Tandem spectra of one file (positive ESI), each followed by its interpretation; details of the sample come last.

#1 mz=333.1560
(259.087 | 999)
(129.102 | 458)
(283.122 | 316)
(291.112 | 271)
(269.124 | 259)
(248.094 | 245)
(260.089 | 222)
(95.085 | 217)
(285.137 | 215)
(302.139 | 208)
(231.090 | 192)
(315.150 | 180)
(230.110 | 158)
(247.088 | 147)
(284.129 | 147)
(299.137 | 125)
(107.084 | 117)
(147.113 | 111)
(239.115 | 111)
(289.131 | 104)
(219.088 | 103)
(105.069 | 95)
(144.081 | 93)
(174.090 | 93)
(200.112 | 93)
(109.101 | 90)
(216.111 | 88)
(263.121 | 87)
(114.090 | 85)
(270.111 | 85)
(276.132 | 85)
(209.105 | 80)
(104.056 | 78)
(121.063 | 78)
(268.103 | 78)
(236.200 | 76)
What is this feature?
Mass differences fit C3H6 to 291.112. Small ions: 109.101 C8H13+. Tentative formulas, best first: C21H21N2O2+ (score 0.15, explains 91%). Observed at 7.7 min.

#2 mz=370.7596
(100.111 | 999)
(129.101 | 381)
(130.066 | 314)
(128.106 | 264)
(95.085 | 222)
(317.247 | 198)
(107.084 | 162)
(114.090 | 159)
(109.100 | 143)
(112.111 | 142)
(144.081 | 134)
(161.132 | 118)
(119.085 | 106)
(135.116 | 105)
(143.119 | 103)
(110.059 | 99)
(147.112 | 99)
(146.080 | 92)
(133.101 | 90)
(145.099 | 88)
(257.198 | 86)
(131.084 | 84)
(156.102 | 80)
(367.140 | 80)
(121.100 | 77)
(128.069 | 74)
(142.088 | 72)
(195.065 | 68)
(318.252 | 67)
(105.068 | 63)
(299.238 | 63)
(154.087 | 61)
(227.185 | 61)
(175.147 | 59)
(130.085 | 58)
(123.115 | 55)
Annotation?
Small ions: 146.080 C6H12NO3+, 112.111 C7H14N+, 100.111 C6H14N+. Observed at 7.8 min.

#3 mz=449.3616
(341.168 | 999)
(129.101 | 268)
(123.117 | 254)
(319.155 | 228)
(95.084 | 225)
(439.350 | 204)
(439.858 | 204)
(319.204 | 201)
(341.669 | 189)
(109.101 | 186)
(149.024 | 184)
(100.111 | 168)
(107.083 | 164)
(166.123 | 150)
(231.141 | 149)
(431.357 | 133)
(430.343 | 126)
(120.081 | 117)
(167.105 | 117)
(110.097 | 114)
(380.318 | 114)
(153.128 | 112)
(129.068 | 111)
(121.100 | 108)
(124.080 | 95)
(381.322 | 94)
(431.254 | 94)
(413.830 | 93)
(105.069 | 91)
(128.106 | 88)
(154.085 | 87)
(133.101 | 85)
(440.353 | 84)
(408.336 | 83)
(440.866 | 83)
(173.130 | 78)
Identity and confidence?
Small ions: 123.117 C9H15+, 110.097 C7H12N+, 100.111 C6H14N+. Observed at 8.0 min.

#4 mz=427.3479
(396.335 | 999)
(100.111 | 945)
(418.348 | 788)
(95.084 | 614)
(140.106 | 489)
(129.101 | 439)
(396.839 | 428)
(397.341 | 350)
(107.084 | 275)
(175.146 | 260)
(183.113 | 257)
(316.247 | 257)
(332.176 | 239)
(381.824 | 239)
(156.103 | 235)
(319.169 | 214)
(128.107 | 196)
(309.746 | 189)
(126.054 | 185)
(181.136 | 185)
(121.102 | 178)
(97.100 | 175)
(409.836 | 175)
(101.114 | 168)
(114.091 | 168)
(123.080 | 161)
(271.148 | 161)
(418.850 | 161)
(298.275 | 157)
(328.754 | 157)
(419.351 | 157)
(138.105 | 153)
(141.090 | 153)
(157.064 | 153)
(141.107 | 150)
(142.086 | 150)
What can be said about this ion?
Small ions: 156.103 C8H14NO2+, 121.102 C9H13+, 100.111 C6H14N+, 97.100 C7H13+. Observed at 8.3 min.

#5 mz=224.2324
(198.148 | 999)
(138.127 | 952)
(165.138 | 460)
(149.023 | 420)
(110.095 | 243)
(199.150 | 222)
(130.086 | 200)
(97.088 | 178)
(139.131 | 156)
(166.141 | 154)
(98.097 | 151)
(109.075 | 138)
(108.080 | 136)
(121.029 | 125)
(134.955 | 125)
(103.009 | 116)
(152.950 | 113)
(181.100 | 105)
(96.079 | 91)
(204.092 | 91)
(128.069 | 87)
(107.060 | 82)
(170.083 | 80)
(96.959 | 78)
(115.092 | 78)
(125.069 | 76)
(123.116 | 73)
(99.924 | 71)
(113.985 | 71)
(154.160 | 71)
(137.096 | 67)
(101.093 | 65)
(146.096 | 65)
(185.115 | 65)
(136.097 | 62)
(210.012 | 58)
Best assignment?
No annotation. Observed at 8.7 min.

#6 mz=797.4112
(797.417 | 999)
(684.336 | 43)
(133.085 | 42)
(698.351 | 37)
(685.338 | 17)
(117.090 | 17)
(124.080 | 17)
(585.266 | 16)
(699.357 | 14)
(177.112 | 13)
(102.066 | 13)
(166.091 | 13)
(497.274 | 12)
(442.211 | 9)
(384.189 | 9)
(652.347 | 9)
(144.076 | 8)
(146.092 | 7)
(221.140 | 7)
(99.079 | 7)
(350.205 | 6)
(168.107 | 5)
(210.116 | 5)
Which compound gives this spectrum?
C42H58N6NaO8+; most likely C42H58N6O8 as [M+Na]+. No structure assigned. Class: Peptidomimetics. Another ion of the same compound would help confirm this. (p = 0.87). Observed at 9.3 min.
Peak assignments: 99.079 C6H11O+ | 102.066 C3H8N3O+ | 117.090 C6H13O2+ | 797.417 C42H58N6NaO8+ (precursor)

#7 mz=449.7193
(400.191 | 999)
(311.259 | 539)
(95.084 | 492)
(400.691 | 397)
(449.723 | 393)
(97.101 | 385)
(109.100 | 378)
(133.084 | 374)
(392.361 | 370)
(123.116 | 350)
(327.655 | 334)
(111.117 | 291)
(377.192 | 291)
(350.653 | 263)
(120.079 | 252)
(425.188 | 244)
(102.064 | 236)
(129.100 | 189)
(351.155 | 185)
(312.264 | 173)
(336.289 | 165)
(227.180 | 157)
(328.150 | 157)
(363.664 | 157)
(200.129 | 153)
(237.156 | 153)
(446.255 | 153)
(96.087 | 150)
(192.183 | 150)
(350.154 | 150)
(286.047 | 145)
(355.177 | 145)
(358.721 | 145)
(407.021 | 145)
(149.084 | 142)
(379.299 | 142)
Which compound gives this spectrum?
Small ions: 111.117 C8H15+, 102.064 C3H8N3O+, 97.101 C7H13+. Observed at 9.7 min.

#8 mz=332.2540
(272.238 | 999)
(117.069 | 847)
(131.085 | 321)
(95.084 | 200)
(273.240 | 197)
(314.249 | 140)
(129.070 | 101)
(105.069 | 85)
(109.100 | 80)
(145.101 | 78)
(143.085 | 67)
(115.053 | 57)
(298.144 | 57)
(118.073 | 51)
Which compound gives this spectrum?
C21H34NO2+; most likely C21H33NO2 as [M+H]+. No structure assigned. (p = 0.74). Observed at 10.4 min.
Peak assignments: 95.084 C7H11+ | 105.069 C8H9+ | 109.100 C8H13+ | 115.053 C9H7+ | 117.069 C9H9+ | 129.070 C10H9+ | 131.085 C10H11+ | 143.085 C11H11+ | 145.101 C11H13+ | 272.238 C19H30N+ (C2H4O2 lost) | 314.249 C21H32NO+ (H2O lost)

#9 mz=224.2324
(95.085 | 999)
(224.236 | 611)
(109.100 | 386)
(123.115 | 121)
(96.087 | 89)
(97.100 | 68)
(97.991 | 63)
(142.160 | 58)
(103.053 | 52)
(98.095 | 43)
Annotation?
No confident match or formula. Observed at 10.6 min.

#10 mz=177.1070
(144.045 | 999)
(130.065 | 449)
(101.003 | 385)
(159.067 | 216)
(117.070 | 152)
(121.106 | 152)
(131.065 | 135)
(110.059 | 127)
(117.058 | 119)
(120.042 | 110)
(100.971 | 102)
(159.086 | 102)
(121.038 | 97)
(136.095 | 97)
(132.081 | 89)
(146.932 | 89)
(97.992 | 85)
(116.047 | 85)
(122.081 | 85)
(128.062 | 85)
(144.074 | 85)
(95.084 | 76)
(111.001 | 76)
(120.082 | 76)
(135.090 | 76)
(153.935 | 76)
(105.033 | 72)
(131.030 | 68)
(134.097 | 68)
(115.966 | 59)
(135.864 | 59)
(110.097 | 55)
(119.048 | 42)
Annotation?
Mass differences fit C2H6O to 131.065. Observed at 10.7 min.

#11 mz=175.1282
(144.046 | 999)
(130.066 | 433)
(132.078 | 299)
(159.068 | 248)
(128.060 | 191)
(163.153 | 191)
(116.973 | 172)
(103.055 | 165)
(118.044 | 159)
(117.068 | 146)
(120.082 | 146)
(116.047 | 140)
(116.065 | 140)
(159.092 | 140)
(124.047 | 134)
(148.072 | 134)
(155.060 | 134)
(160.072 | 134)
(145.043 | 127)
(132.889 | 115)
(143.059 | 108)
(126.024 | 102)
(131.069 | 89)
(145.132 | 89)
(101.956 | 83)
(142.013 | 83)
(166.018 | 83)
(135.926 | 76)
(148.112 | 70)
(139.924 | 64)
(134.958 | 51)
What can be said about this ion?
No confident match or formula. Observed at 10.9 min.

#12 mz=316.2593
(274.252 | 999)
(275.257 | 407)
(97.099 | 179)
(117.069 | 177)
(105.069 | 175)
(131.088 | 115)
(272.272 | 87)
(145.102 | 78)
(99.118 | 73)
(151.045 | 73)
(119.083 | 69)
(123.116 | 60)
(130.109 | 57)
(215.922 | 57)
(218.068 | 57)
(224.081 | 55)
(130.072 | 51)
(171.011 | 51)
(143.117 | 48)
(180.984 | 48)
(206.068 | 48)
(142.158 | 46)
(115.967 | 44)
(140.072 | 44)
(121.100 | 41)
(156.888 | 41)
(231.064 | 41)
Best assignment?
Ion formula probably C21H34NO+. (p = 0.58). Observed at 10.9 min.
Peak assignments: 97.099 C7H13+ | 105.069 C8H9+ | 117.069 C9H9+ | 119.083 C9H11+ | 121.100 C9H13+ | 123.116 C9H15+ | 142.158 C9H20N+ | 145.102 C11H13+ | 274.252 C19H32N+ (C2H2O lost)

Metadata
Organism: Photorhabdus or Xenorhabdus
Mass spectrometer: impact
Preparation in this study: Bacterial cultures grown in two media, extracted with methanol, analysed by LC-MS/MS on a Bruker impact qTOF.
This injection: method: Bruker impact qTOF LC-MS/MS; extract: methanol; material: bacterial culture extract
Title: PhotoXeno Thai screen
Repository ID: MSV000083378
